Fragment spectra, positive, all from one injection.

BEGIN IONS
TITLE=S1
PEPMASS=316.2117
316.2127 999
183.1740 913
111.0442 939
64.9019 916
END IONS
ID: Tentative composition C16H30NO5+. Eluted at 7.2 min. Energy setting: 30.
Annotated peaks: 316.2127: C16H30NO5+ (precursor); 183.1740: C12H23O+ loss of C4H7NO4; 111.0442: C6H7O2+

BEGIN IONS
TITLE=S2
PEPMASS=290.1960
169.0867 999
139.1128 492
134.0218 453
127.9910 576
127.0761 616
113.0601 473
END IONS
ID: Tentative composition C14H28NO5+. A better scan would help confirm this. The spectrum may be mixed. Eluted at 7.2 min. Energy setting: 30.

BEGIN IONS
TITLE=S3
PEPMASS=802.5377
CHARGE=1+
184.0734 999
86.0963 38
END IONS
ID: Likely formula C46H76NO8P ([M+H]+, ion C46H77NO8P+). Class: Glycerophospholipids. Eluted at 7.2 min. Energy setting: 30.
Annotated peaks: 184.0734: C5H15NO4P+

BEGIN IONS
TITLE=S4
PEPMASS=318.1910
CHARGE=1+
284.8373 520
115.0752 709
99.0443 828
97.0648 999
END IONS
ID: Tentative composition C15H28NO6+. Eluted at 7.2 min. Energy setting: 30.
Annotated peaks: 115.0752: C6H11O2+; 99.0443: C5H7O2+; 97.0648: C6H9O+

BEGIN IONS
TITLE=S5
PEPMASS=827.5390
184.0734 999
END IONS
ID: Likely the lipid PC 40:10 (C48H76NO8P, [M+H]+). The selected precursor is its M+1 isotope peak. Eluted at 7.2 min. Energy setting: 30.

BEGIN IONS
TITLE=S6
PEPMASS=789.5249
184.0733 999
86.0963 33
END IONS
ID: Tentative composition C45H75NO8P+. Class: Glycerophospholipids. The selected precursor is its M+1 isotope peak. Eluted at 7.2 min. Energy setting: 30.

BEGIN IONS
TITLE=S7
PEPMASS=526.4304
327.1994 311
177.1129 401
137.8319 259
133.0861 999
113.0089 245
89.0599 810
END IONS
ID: Fragments with one fitting formula: 133.0861 C6H13O3+, 89.0599 C4H9O2+. Possible markers: 133.0861 (polyethylene glycol unit), 89.0599 (polyethylene glycol unit). Formula: undetermined. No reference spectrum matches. Eluted at 7.2 min. Energy setting: 30.

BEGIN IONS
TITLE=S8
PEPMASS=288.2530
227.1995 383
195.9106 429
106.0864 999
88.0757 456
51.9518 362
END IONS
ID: Tentatively Lauryl diethanolamide, CCCCCCCCCCCC(=O)N(CCO)CCO or a related isomer (C16H33NO3, [M+H]+). Class: Fatty Acyls. Eluted at 7.2 min. Energy setting: 30.
Annotated peaks: 227.1995: C14H27O2+ loss of C2H7NO; 106.0864: C4H12NO2+ loss of C12H22O; 88.0757: C4H10NO+
Candidates for C16H33NO3 [M+H]+, with the chance of each: Lauryl diethanolamide, CCCCCCCCCCCC(=O)N(CCO)CCO 0.32; none of these 0.68

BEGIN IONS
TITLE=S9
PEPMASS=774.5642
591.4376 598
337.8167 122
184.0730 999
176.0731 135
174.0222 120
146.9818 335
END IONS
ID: Likely formula C42H80NO9P ([M+H]+, ion C42H81NO9P+). Class: Glycerophospholipids. Eluted at 7.2 min. Energy setting: 30.
Annotated peaks: 591.4376: C32H64O7P+ loss of C10H17NO2; 184.0730: C5H15NO4P+

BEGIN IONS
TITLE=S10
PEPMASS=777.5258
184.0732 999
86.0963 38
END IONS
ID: The ion is C44H75NO8P+. Class: Glycerophospholipids. The selected precursor is its M+1 isotope peak. Eluted at 7.3 min. Energy setting: 30.

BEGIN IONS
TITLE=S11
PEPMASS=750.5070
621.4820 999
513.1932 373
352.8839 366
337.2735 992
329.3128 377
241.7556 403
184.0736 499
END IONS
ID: Tentative composition C42H73NO8P+. Eluted at 7.3 min. Energy setting: 30.

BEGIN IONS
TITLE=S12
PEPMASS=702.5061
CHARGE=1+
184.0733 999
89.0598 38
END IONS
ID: Likely the lipid PC 30:2 (C38H72NO8P, [M+H]+). Eluted at 7.3 min. Energy setting: 30.
Annotated peaks: 184.0733: C5H15NO4P+

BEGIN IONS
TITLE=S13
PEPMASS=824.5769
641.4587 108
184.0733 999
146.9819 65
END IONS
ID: Likely the lipid PC 38:5;O (C46H82NO9P, [M+H]+). Eluted at 7.3 min. Energy setting: 30.
Annotated peaks: 184.0733: C5H15NO4P+

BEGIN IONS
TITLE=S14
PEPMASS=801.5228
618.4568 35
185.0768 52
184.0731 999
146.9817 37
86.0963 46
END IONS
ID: Likely the lipid PC 38:9 (C46H74NO8P, [M+H]+). The selected precursor is its M+1 isotope peak. The spectrum may be mixed. Eluted at 7.3 min. Energy setting: 30.

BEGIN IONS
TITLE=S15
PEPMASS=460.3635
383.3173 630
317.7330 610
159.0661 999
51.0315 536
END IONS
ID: Tentative composition C25H50NO6+. Eluted at 7.3 min. Energy setting: 30.

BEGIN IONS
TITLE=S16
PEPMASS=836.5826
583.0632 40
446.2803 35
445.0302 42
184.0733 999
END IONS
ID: Tentative composition C47H83NO9P+. Eluted at 7.3 min. Energy setting: 30.
Annotated peaks: 184.0733: C5H15NO4P+

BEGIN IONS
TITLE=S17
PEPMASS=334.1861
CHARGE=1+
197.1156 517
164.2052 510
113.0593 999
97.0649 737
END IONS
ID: Likely formula C15H24O7 ([M+NH4]+, ion C15H28NO7+). A better scan would help confirm this. Eluted at 7.3 min. Energy setting: 30.
Annotated peaks: 113.0593: C6H9O2+; 97.0649: C6H9O+

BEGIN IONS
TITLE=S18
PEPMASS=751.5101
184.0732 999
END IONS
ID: Likely the lipid PC 34:6 (C42H72NO8P, [M+H]+). The selected precursor is its M+1 isotope peak. Eluted at 7.3 min. Energy setting: 30.

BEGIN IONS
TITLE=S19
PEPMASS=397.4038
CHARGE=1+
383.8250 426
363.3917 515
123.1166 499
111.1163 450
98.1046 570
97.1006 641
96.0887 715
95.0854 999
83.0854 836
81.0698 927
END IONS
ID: Likely formula C26H52O2 ([M+H]+, ion C26H53O2+). Eluted at 7.3 min. Energy setting: 30.
Annotated peaks: 123.1166: C9H15+; 111.1163: C8H15+; 97.1006: C7H13+; 95.0854: C7H11+; 83.0854: C6H11+; 81.0698: C6H9+
Candidates for C26H52O2 [M+H]+, with the chance of each: hexacosanoate, CCCCCCCCCCCCCCCCCCCCCCCCCC(=O)O 0.11; hexacos-9-ene-1,26-diol, OCCCCCCCCC=CCCCCCCCCCCCCCCCCO 0.07; 26-hydroxy-2-hexacosanone, CC(=O)CCCCCCCCCCCCCCCCCCCCCCCCO 0.05; 5-hydroxyhexacosan-9-one, CCCCCCCCCCCCCCCCCC(=O)CCCC(O)CCCC 0.03; none of these 0.74

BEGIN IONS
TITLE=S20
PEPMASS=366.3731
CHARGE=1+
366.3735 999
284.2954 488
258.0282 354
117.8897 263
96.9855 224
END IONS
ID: Tentative composition C24H48NO+. Eluted at 7.3 min. Energy setting: 30.

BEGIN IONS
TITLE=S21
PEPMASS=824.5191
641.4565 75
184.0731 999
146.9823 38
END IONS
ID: Tentative composition C46H76NNaO8P+. Class: Glycerophospholipids. Eluted at 7.3 min. Energy setting: 30.
Annotated peaks: 641.4565: C43H61O4+ loss of C3H15NNaO4P

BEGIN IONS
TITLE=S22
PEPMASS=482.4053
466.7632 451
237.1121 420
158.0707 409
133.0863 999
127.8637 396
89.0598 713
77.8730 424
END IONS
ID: The ion is C25H56NO7+. A better scan would help confirm this. Eluted at 7.3 min. Energy setting: 30.

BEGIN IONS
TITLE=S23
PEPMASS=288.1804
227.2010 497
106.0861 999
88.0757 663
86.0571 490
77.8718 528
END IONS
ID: Tentative composition C14H26NO5+. Eluted at 7.3 min. Energy setting: 30.
Annotated peaks: 106.0861: C4H12NO2+ loss of C10H14O3; 88.0757: C4H10NO+

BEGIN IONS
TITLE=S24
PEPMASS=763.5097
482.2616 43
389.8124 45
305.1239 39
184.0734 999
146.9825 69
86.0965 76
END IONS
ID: Tentative composition C41H74NNaO8P+. The selected precursor is its M+1 isotope peak. Eluted at 7.3 min. Energy setting: 30.

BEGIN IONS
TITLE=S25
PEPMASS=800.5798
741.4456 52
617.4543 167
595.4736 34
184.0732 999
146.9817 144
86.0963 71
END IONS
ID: Likely formula C44H82NO9P ([M+H]+, ion C44H83NO9P+). Class: Glycerophospholipids. Eluted at 7.3 min. Energy setting: 30.
Annotated peaks: 617.4543: C34H66O7P+ loss of C10H17NO2; 184.0732: C5H15NO4P+; 86.0963: C5H12N+

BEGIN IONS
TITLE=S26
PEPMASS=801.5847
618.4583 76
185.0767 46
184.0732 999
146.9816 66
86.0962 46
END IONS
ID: Likely the lipid PC 36:3;O (C44H82NO9P, [M+H]+). The selected precursor is its M+1 isotope peak. Eluted at 7.3 min. Energy setting: 30.

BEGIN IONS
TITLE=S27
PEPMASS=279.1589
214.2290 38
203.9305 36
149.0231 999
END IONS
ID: Likely formula C16H22O4 ([M+H]+, ion C16H23O4+). Class: Benzene and substituted derivatives. Eluted at 7.3 min. Energy setting: 30.
Annotated peaks: 149.0231: C8H5O3+ loss of C8H18O
Candidates for C16H22O4 [M+H]+, with the chance of each: Dibutyl phthalate, CCCCOC(=O)c1ccccc1C(=O)OCCCC 0.26; Diisobutyl phthalate, CC(C)COC(=O)c1ccccc1C(=O)OCC(C)C 0.06; Octyl hydrogen phthalate, CCCCCCCCOC(=O)c1ccccc1C(=O)O 0.05; none of these 0.63

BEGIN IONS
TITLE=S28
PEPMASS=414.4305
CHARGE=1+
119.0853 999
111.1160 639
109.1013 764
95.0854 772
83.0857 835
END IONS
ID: Tentative composition C26H56NO2+. Eluted at 7.3 min. Energy setting: 30.
Annotated peaks: 111.1160: C8H15+; 109.1013: C8H13+; 95.0854: C7H11+; 83.0857: C6H11+

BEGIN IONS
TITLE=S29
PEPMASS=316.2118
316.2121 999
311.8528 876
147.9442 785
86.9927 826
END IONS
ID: Tentative composition C16H30NO5+. A better scan would help confirm this. Some main peaks are unassigned, so the spectrum may be mixed. The spectrum may be mixed. Eluted at 7.3 min. Energy setting: 30.

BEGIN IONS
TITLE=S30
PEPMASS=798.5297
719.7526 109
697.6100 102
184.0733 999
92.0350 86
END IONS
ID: Tentative composition C43H77NO10P+. A better scan would help confirm this. Eluted at 7.3 min. Energy setting: 30.
Annotated peaks: 184.0733: C5H15NO4P+

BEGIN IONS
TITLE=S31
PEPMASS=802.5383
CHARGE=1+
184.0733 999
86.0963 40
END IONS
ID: Tentative composition C44H78NNaO8P+. Class: Glycerophospholipids. Eluted at 7.3 min. Energy setting: 30.
Annotated peaks: 86.0963: C5H12N+

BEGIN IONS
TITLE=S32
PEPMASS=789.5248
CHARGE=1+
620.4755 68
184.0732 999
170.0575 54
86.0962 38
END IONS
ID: Tentative composition C45H75NO8P+. Class: Glycerophospholipids. The selected precursor is its M+1 isotope peak. Eluted at 7.3 min. Energy setting: 30.

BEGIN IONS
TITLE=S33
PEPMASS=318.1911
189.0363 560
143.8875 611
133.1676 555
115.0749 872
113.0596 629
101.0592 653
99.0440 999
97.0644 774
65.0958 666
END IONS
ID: Tentative composition C15H28NO6+. Eluted at 7.3 min. Energy setting: 30.
Annotated peaks: 115.0749: C6H11O2+; 113.0596: C6H9O2+; 101.0592: C5H9O2+; 99.0440: C5H7O2+; 97.0644: C6H9O+

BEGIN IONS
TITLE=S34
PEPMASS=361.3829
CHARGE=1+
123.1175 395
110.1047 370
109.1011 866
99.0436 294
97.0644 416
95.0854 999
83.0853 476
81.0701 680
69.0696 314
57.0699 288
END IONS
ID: Tentatively the lipid FOH 26:2 (C26H50O, [M+H-H2O]+). Eluted at 7.4 min. Energy setting: 30.
Annotated peaks: 123.1175: C9H15+; 109.1011: C8H13+; 95.0854: C7H11+; 83.0853: C6H11+; 81.0701: C6H9+; 69.0696: C5H9+; 57.0699: C4H9+

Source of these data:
Organism or sample type: Caenorhabditis elegans
MS platform: Thermo Orbitrap ID-X Tribrid
Sample metadata: genotype: wild type; material: whole worms (day 1 adults); medium: NGM plates with OP50, 51 mM NaCl; method: positive mode lipidomics, C18; time: day 1 adult; chromatography: Reversed phase; Thermo Accucore Vanquish C18+ UHPLC (100 x 2.1mm, 1.5um)
Data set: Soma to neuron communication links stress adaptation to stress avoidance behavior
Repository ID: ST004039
